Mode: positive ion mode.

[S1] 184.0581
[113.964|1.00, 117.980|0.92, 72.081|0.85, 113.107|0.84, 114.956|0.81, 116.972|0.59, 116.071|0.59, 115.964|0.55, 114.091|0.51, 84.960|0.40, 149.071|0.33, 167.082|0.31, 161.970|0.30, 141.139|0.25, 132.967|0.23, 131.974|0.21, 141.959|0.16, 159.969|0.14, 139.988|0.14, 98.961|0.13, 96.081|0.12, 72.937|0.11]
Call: Tentative composition C6H11NNaO4+. Some main peaks are unassigned, so the spectrum may be mixed. Observed at 5.5 min.

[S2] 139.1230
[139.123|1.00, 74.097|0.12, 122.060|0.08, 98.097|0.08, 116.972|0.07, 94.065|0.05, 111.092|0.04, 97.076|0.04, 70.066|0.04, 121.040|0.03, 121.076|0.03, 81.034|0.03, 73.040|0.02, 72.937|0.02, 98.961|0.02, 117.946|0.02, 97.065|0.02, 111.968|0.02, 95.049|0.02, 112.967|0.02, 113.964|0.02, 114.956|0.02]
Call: Tentative composition C8H15N2+. Observed at 5.5 min.

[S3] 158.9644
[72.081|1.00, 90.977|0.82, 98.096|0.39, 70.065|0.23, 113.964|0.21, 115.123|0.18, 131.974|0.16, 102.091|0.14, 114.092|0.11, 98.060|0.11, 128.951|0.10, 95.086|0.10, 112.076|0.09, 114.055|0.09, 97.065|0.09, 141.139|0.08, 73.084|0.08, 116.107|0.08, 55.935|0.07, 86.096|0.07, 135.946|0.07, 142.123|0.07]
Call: Reads as inorganic or metal-containing ion. A better scan would help confirm this. Observed at 5.5 min.

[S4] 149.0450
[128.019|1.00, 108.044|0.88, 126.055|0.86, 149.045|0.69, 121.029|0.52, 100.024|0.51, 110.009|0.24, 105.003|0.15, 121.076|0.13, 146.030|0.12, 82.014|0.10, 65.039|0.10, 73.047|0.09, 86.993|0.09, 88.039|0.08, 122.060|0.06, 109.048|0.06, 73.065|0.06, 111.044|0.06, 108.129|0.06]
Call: Tentative composition C6H5N4O+. Another ion of the same compound would help confirm this. Observed at 5.6 min.

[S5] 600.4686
[89.060|1.00 [C4H9O2+], 133.086|0.60 [C6H13O3+], 177.112|0.15 [C8H17O4+], 415.254|0.11 [C18H39O10+ (loss of C12H27N)], 87.044|0.06 [C4H7O2+], 90.063|0.05, 134.089|0.04, 221.139|0.03, 371.228|0.02]
Call: [M+NH4]+ of C30H62O10; probably Polidocanol, CCCCCCCCCCCCOCCOCCOCCOCCOCCOCCOCCOCCOCCO or a near isomer. Likely class: Organooxygen compounds. Observed at 5.6 min.
Structure candidates for C30H62O10 [M+NH4]+, most likely first: 86% Polidocanol, CCCCCCCCCCCCOCCOCCOCCOCCOCCOCCOCCOCCOCCO; 14% other

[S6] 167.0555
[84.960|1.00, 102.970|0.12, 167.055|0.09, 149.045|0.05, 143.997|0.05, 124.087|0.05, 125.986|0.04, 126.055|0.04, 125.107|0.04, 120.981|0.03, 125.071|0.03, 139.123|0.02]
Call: Ion C6H7N4O2+, likely [M+H]+ of C6H6N4O2; structure open. Some main peaks are unassigned, so the spectrum may be mixed. Observed at 5.6 min.

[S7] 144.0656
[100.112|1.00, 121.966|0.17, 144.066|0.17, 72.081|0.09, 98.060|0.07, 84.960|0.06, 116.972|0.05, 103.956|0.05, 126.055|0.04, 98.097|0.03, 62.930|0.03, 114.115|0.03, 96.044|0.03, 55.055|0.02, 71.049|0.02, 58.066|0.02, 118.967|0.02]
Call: Tentative composition C6H10NO3+. Another ion of the same compound would help confirm this. Some main peaks are unassigned, so the spectrum may be mixed. Observed at 5.6 min.

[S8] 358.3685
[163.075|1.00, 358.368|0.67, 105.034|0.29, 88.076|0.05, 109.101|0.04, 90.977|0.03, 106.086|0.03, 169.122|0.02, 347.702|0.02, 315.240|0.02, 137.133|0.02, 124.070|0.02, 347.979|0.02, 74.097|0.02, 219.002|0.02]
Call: The ion is C22H48NO2+. Observed at 5.5 min.

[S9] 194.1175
[194.118|1.00 [C11H16NO2+ precursor], 135.044|0.51 [C8H7O2+ (loss of C3H9N)], 89.060|0.16, 58.066|0.12 [C3H8N+ (loss of C8H8O2)], 135.117|0.08 [C10H15+ (loss of CHNO2)], 149.962|0.06, 136.047|0.06, 59.050|0.05 [C3H7O+ (loss of C8H9NO)], 149.060|0.04 [C9H9O2+ (loss of C2H7N)], 172.977|0.04, 73.029|0.04 [C3H5O2+ (loss of C8H11N)], 126.972|0.04, 130.017|0.03, 168.997|0.03, 105.121|0.02, 73.938|0.02, 66.922|0.02, 69.886|0.02]
Call: Tentative composition C11H16NO2+. Observed at 5.5 min.
Structure candidates for C11H16NO2 [M]+, most likely first: 42% (3-carboxyphenyl)methyl-trimethylazanium, C[N+](C)(C)Cc1cccc(C(=O)O)c1; 5% (4-carboxyphenyl)methyl-trimethylazanium, C[N+](C)(C)Cc1ccc(C(=O)O)cc1; 53% other

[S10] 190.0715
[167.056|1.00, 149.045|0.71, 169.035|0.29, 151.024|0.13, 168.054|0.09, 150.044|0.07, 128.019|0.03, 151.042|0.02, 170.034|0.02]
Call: Reads as siloxane background ion. Observed at 5.5 min.

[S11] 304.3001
[304.300|1.00 [C21H38N+ precursor], 90.977|0.20, 80.050|0.20 [C5H6N+], 89.060|0.16, 57.070|0.14 [C4H9+], 71.086|0.12 [C5H11+], 85.101|0.08 [C6H13+], 111.117|0.04 [C8H15+ (loss of C13H23N)], 131.908|0.04, 101.927|0.03, 59.050|0.03, 72.060|0.03, 94.079|0.03, 72.052|0.03, 50.048|0.03, 53.025|0.02]
Call: The ion is C21H38N+. Likely class: Pyridines and derivatives. Observed at 5.5 min.

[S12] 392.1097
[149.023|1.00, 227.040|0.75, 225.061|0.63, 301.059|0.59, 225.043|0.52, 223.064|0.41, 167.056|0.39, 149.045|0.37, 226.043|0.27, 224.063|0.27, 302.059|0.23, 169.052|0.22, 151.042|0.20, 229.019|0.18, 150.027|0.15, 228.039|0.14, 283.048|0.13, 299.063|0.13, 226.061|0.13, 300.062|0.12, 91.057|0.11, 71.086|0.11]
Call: Fragments with one fitting formula: 71.086 C5H11+. Observed at 5.6 min.

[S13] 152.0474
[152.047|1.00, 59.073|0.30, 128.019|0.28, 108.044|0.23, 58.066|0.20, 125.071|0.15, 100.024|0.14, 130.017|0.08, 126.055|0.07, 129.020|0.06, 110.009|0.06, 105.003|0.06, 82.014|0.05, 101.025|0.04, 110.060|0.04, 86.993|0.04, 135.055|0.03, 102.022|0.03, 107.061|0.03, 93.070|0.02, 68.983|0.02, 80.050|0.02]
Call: Tentative composition C6H11KNO+. Another ion of the same compound would help confirm this. Observed at 5.6 min.

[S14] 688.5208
[89.060|1.00 [C4H9O2+], 133.086|0.42 [C6H13O3+], 87.044|0.11 [C4H7O2+], 177.112|0.09 [C8H17O4+], 90.063|0.08, 638.538|0.05, 622.104|0.04, 588.020|0.04, 540.372|0.04, 79.045|0.04, 538.381|0.04, 445.153|0.04, 309.682|0.04, 245.251|0.04, 324.105|0.04, 250.129|0.04, 340.929|0.03, 133.168|0.03, 172.946|0.03, 224.169|0.03, 242.193|0.03, 222.954|0.03]
Call: Ion C34H74NO12+, likely [M+NH4]+ of C34H70O12; structure open. A better scan would help confirm this. Observed at 5.6 min.
Structure candidates for C34H70O12 [M+NH4]+, most likely first: 36% CCCCCCCCCCCCOCCOCCOCCOCCOCCOCCOCCOCCOCCOCCOCCO; 64% other

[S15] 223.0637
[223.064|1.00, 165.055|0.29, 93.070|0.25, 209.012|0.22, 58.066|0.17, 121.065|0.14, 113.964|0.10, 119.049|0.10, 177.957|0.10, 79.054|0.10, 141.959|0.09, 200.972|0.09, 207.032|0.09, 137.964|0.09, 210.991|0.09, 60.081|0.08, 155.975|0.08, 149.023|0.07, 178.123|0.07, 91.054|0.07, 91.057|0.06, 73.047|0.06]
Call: Fragments with one fitting formula: 93.070 C7H9+, 91.054 C7H7+, 79.054 C6H7+, 58.066 C3H8N+. Possible markers: 91.054 (benzyl or tropylium). Observed at 5.6 min.

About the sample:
MS platform: Q Exactive
Run details: run type: blank; method: solvent blank
